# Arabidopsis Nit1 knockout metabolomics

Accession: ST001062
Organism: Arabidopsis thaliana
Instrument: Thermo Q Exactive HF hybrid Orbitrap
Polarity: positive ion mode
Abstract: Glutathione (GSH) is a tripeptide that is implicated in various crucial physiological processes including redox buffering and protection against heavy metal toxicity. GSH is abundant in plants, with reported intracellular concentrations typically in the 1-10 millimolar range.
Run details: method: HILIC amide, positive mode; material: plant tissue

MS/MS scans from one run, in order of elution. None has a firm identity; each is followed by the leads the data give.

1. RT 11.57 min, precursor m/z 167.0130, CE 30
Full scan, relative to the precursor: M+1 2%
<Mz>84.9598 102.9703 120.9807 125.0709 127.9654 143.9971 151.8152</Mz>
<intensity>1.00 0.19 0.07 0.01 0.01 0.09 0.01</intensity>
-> Reads as inorganic or metal-containing ion.

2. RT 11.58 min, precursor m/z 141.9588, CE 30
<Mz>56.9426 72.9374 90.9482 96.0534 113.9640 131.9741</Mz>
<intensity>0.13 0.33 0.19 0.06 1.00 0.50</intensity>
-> Reads as inorganic or metal-containing ion.

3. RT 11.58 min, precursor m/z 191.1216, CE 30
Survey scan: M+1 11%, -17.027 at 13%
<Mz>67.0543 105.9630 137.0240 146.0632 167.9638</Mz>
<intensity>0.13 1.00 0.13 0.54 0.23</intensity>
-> Reads as inorganic or metal-containing ion. A better scan would help confirm this.

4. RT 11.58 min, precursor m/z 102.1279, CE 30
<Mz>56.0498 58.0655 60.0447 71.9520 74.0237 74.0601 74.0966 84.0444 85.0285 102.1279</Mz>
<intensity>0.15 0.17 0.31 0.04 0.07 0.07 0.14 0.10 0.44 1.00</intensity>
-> Composition C6H16N+; not identified further. The spectrum may be mixed.

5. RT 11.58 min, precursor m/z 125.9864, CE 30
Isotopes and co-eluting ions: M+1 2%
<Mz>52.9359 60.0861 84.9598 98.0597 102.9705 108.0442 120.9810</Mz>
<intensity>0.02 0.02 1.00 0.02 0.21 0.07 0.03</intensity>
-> Likely calcium adduct ion: CaC3H4NO2+.

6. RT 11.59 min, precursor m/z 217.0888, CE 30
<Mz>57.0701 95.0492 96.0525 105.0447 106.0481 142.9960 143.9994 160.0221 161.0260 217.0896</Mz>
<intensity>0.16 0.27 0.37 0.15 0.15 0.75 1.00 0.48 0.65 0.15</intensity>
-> Likely magnesium adduct ion: MgC4H16N3O4Na+.

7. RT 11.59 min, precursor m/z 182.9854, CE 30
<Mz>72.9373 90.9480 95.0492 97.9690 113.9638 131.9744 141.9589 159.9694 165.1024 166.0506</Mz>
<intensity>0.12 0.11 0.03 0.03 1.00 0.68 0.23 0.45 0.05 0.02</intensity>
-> Reads as inorganic or metal-containing ion.

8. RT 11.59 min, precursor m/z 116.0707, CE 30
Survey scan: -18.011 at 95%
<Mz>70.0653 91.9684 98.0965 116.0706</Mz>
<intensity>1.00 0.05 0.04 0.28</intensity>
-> Ion C5H10NO2+, likely [M+H]+ of C5H9NO2; structure open. Likely class: Carboxylic acids and derivatives.
Peak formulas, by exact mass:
  70.0653 = C4H8N+ (loss of CH2O2)
  116.0706 = precursor
Candidates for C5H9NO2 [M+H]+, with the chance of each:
  Proline, O=C(O)C1CCCN1, p=0.36
  not listed, p=0.64
